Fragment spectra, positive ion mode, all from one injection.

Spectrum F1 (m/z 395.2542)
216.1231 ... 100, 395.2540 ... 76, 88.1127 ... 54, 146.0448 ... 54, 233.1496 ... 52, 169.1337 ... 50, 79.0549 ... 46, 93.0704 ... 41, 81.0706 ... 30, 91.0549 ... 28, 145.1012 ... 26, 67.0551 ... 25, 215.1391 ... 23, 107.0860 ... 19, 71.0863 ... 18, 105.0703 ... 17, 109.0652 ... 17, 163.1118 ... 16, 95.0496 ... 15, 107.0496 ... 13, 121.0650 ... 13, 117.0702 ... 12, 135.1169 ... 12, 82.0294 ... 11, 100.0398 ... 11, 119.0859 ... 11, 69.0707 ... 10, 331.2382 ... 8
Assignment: Best ion formula, uncertain: C21H35N2O5+. Collision energy 27.5.
Peaks: 67.0551 C5H7+; 69.0707 C5H9+; 71.0863 C5H11+; 79.0549 C6H7+; 81.0706 C6H9+; 82.0294 C4H4NO+; 88.1127 C5H14N+; 91.0549 C7H7+; 93.0704 C7H9+; 95.0496 C6H7O+; 100.0398 C4H6NO2+; 105.0703 C8H9+; 107.0496 C7H7O+; 107.0860 C8H11+; 109.0652 C7H9O+; 117.0702 C9H9+; 119.0859 C9H11+; 121.0650 C8H9O+; 135.1169 C10H15+; 145.1012 C11H13+; 146.0448 C5H8NO4+; 163.1118 C11H15O+; 169.1337 C9H17N2O+; 215.1391 C10H19N2O3+; 216.1231 C10H18NO4+; 233.1496 C10H21N2O4+; 331.2382 C20H31N2O2+ (loss of CH2O2 + H2O); 395.2540 precursor

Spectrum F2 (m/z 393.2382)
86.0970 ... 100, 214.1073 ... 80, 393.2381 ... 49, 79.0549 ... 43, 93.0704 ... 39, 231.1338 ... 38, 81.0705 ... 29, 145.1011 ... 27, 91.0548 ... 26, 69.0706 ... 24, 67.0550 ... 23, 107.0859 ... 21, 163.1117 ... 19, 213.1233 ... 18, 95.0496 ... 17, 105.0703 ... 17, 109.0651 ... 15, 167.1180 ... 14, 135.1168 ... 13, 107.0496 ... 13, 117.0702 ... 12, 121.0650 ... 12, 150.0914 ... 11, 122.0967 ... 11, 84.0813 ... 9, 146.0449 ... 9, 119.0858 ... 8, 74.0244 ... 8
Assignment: Best ion formula, uncertain: C21H33N2O5+. Collision energy 27.5.
Peaks: 67.0550 C5H7+; 69.0706 C5H9+; 74.0244 C2H4NO2+; 79.0549 C6H7+; 81.0705 C6H9+; 84.0813 C5H10N+; 86.0970 C5H12N+; 91.0548 C7H7+; 93.0704 C7H9+; 95.0496 C6H7O+; 105.0703 C8H9+; 107.0496 C7H7O+; 107.0859 C8H11+; 109.0651 C7H9O+; 117.0702 C9H9+; 119.0858 C9H11+; 121.0650 C8H9O+; 122.0967 C8H12N+; 135.1168 C10H15+; 145.1011 C11H13+; 146.0449 C5H8NO4+; 150.0914 C9H12NO+; 163.1117 C11H15O+; 167.1180 C9H15N2O+; 213.1233 C10H17N2O3+; 214.1073 C10H16NO4+; 231.1338 C10H19N2O4+; 393.2381 precursor

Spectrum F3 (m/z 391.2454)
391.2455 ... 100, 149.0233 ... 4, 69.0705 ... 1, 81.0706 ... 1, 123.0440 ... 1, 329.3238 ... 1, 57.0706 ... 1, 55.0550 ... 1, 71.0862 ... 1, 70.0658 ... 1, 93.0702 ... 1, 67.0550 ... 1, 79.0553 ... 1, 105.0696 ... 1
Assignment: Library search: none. No confident formula. By mass alone: 123.0440 C7H7O2+, 105.0696 C8H9+, 93.0702 C7H9+. Collision energy 27.5.

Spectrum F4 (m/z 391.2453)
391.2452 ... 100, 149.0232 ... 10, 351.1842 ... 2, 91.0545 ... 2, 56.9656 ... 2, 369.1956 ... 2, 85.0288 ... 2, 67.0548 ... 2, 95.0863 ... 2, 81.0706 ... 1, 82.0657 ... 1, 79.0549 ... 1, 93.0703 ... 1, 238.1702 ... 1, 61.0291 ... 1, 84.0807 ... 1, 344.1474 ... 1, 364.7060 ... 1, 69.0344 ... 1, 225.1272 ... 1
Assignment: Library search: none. No confident formula. By mass alone: 149.0232 C8H5O3+, 93.0703 C7H9+, 91.0545 C7H7+, 85.0288 C4H5O2+, 84.0807 C5H10N+, 82.0657 C5H8N+. Commonly read as 149.0232 (phthalate), 91.0545 (benzyl or tropylium), though other structures fit. Collision energy 27.5.

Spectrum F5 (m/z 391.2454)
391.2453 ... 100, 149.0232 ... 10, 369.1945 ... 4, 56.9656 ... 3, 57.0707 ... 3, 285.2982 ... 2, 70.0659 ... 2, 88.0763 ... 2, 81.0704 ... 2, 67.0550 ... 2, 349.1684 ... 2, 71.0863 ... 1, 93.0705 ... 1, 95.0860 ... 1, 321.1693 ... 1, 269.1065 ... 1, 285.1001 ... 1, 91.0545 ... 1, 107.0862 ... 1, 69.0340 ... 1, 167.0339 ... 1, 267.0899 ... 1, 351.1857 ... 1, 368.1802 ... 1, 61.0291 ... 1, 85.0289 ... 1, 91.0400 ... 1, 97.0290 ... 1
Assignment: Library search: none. No confident formula. By mass alone: 97.0290 C5H5O2+, 95.0860 C7H11+, 91.0545 C7H7+, 85.0289 C4H5O2+, 69.0340 C4H5O+. Collision energy 27.5.

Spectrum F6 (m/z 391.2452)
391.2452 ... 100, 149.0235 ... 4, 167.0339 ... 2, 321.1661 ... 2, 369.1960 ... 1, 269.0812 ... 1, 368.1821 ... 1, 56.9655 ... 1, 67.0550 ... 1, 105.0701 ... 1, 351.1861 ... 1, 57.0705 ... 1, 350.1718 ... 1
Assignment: Best ion formula, uncertain: C21H36NaO5+. Collision energy 27.5.
Peaks: 57.0705 C4H9+; 67.0550 C5H7+; 105.0701 C8H9+; 149.0235 C8H5O3+; 167.0339 C8H7O4+; 391.2452 precursor

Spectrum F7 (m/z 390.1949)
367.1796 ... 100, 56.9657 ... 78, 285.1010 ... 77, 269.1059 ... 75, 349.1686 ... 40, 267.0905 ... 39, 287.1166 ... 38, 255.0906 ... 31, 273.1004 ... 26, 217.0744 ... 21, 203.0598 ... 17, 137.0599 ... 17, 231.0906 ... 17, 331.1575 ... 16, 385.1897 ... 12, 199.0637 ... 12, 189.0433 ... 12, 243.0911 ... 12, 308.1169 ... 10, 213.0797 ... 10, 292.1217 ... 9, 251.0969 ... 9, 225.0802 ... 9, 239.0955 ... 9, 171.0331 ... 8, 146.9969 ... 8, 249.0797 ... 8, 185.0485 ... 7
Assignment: Reads as metal adduct ion. Collision energy 27.5.

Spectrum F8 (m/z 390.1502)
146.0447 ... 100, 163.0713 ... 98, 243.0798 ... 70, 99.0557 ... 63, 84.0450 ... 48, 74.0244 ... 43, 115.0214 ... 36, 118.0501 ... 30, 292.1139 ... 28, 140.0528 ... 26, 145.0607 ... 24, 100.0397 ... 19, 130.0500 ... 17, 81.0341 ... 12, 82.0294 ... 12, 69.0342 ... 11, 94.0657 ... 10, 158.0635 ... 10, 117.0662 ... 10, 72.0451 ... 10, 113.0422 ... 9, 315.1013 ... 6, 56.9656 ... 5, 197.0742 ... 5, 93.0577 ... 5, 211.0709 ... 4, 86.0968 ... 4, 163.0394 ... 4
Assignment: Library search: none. No confident formula. By mass alone: 146.0447 C5H8NO4+, 145.0607 C5H9N2O3+, 130.0500 C5H8NO3+, 118.0501 C4H8NO3+, 117.0662 C4H9N2O2+, 100.0397 C4H6NO2+, 99.0557 C4H7N2O+, 94.0657 C6H8N+. Collision energy 27.5.

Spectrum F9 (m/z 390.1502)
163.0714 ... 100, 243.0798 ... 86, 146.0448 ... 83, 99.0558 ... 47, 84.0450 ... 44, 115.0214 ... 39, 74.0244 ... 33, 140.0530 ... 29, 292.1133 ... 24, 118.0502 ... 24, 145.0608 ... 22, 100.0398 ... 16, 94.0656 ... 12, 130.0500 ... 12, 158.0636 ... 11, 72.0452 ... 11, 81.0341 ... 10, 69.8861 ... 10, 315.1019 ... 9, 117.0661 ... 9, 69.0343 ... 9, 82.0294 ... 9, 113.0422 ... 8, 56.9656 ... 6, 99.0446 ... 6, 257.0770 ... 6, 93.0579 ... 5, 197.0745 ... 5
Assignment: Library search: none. No confident formula. By mass alone: 146.0448 C5H8NO4+, 145.0608 C5H9N2O3+, 130.0500 C5H8NO3+, 118.0502 C4H8NO3+, 117.0661 C4H9N2O2+, 100.0398 C4H6NO2+, 99.0558 C4H7N2O+, 99.0446 C5H7O2+, 94.0656 C6H8N+. Collision energy 27.5.

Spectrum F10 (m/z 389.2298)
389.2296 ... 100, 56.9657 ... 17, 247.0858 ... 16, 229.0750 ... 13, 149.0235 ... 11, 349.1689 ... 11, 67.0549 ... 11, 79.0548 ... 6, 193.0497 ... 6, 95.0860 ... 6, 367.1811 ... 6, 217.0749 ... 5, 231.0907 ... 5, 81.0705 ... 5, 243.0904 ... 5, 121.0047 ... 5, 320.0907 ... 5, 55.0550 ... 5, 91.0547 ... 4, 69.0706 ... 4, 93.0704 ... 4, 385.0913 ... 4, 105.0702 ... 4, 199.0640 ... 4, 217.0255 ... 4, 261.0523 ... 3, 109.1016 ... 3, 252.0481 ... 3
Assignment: Best ion formula, uncertain: C21H34NaO5+. The call may need more than this one scan. Collision energy 27.5.

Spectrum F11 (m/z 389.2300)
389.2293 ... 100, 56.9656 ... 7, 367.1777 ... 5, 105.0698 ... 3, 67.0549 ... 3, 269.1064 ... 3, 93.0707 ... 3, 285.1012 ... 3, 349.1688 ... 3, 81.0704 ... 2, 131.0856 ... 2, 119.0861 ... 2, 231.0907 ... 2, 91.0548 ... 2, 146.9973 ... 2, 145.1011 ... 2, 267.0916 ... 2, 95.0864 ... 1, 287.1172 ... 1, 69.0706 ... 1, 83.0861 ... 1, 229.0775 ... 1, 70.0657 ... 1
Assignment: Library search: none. No confident formula. By mass alone: 145.1011 C11H13+, 131.0856 C10H11+, 105.0698 C8H9+, 91.0548 C7H7+, 81.0704 C6H9+. Commonly read as 91.0548 (benzyl or tropylium), though other structures fit. Collision energy 27.5.

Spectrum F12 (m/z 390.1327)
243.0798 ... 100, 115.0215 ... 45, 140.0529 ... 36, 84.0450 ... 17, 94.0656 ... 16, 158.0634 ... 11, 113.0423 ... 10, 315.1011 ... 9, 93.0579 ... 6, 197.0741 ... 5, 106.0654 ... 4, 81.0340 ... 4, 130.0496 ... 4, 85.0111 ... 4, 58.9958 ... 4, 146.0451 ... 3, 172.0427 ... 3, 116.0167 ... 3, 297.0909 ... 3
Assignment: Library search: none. Formula candidates: C15H24N3O7S+ (84% of fragment height). Under C15H24N3O7S+: assigned ions: 315.1011 C13H19N2O5S+, 243.0798 C10H15N2O3S+, 197.0741 C9H13N2OS+, 158.0634 C7H12NOS+, 140.0529 C7H10NS+, 130.0496 C5H8NO3+, 115.0215 C5H7OS+, 113.0423 C6H9S+, 106.0654 C7H8N+, 94.0656 C6H8N+, 84.0450 C4H6NO+, 81.0340 C5H5O+. Collision energy 27.5.

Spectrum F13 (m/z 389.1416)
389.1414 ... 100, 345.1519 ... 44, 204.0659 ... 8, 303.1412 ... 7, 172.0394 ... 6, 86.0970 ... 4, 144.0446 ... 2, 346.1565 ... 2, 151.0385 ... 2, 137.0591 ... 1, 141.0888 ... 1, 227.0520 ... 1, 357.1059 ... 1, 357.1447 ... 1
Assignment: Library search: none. No confident formula. Mass differences fit CO2 to 345.1519, C3H2O3 to 303.1412. Collision energy 27.5.

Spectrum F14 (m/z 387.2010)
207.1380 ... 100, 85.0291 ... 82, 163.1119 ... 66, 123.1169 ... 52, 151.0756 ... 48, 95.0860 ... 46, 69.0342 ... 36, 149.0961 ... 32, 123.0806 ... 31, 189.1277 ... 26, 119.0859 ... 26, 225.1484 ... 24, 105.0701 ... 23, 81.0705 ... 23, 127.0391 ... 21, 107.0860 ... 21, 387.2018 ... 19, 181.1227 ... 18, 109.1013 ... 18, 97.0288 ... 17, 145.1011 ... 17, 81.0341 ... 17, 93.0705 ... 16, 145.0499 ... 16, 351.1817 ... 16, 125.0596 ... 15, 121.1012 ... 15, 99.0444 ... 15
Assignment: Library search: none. No confident formula. Mass differences fit C6H10O5 to 225.1484, C6H12O6 to 207.1380. By mass alone: 163.1119 C11H15O+, 151.0756 C9H11O2+, 149.0961 C10H13O+, 145.1011 C11H13+, 145.0499 C6H9O4+, 127.0391 C6H7O3+, 125.0596 C7H9O2+, 123.1169 C9H15+, 123.0806 C8H11O+, 121.1012 C9H13+, 119.0859 C9H11+, 109.1013 C8H13+, 107.0860 C8H11+, 105.0701 C8H9+, 99.0444 C5H7O2+, 97.0288 C5H5O2+, 95.0860 C7H11+. Collision energy 27.5.

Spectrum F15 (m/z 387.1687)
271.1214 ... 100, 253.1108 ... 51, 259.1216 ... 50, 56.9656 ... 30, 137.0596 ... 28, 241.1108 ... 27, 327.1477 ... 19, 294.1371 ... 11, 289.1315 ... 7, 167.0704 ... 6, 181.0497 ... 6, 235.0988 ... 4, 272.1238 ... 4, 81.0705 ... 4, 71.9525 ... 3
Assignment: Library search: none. No confident formula. Mass differences fit C2H4O2 to 327.1477, C6H10O4 to 241.1108. By mass alone: 167.0704 C9H11O3+. Collision energy 27.5.

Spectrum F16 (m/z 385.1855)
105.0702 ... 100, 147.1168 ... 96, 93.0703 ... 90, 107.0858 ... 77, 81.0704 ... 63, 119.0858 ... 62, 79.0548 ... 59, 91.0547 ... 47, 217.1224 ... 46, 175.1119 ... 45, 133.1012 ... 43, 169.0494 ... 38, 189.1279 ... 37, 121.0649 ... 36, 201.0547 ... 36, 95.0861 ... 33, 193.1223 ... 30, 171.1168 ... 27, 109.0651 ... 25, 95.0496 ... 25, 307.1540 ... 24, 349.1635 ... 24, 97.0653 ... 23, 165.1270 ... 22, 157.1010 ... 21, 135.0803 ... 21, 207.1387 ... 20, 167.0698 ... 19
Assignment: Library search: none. No confident formula. By mass alone: 171.1168 C13H15+, 169.0494 C8H9O4+, 165.1270 C11H17O+, 157.1010 C12H13+, 147.1168 C11H15+, 135.0803 C9H11O+, 133.1012 C10H13+, 121.0649 C8H9O+, 119.0858 C9H11+, 109.0651 C7H9O+, 107.0858 C8H11+, 105.0702 C8H9+, 97.0653 C6H9O+, 95.0496 C6H7O+, 93.0703 C7H9+, 91.0547 C7H7+. Commonly read as 91.0547 (benzyl or tropylium), though other structures fit. Collision energy 27.5.

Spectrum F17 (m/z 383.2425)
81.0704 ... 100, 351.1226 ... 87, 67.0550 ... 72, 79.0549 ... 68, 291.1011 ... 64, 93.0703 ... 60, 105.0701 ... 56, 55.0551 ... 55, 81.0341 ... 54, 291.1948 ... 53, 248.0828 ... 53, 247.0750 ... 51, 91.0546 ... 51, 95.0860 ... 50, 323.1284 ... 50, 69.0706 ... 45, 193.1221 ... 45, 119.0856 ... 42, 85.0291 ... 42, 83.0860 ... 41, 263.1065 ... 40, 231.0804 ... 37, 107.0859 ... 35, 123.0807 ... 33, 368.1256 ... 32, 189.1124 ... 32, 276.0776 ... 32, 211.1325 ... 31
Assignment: Best ion formula, uncertain: C21H35O6+. Collision energy 27.5.
Peaks: 55.0551 C4H7+; 67.0550 C5H7+; 69.0706 C5H9+; 79.0549 C6H7+; 81.0341 C5H5O+; 81.0704 C6H9+; 83.0860 C6H11+; 85.0291 C4H5O2+; 91.0546 C7H7+; 93.0703 C7H9+; 95.0860 C7H11+; 105.0701 C8H9+; 107.0859 C8H11+; 119.0856 C9H11+; 123.0807 C8H11O+; 189.1124 C9H17O4+; 193.1221 C12H17O2+; 211.1325 C12H19O3+; 291.1948 C18H27O3+ (loss of C3H8O3)

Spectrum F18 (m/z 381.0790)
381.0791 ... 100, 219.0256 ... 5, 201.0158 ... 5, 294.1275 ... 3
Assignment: Likely formula C15H18O10 ([M+Na]+, ion C15H18NaO10+). Collision energy 27.5.
Peaks: 201.0158 C9H6NaO4+; 219.0256 C9H8NaO5+; 381.0791 precursor

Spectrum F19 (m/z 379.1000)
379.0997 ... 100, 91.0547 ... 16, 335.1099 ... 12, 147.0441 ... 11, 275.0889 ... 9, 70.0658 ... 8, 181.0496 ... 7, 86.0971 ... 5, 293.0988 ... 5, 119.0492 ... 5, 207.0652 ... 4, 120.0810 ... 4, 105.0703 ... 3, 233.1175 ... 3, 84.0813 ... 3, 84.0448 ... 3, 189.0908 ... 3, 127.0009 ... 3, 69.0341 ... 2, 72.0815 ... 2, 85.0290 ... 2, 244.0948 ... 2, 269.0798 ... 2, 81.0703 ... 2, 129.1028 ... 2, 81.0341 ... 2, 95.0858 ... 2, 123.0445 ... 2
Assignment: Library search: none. Formula candidates: C14H15N6O7+ (70% of fragment height). Mass differences fit CO2 to 335.1099, C3H2O3 to 293.0988. By mass alone: 129.1028 C6H13N2O+, 123.0445 C7H7O2+, 120.0810 C8H10N+, 105.0703 C8H9+, 95.0858 C7H11+, 91.0547 C7H7+, 84.0448 C4H6NO+, 81.0703 C6H9+. Commonly read as 120.0810 (phenylalanine immonium), 91.0547 (benzyl or tropylium), 84.0448 (glutamate or glutamine fragment), though other structures fit. Collision energy 27.5.

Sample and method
Species named by the depositors: Hemerocallis fulva
Acquired on: Q Exactive
Data set: Reference metabolome of Hemerocallis fulva, several tissues, redundant spectra removed
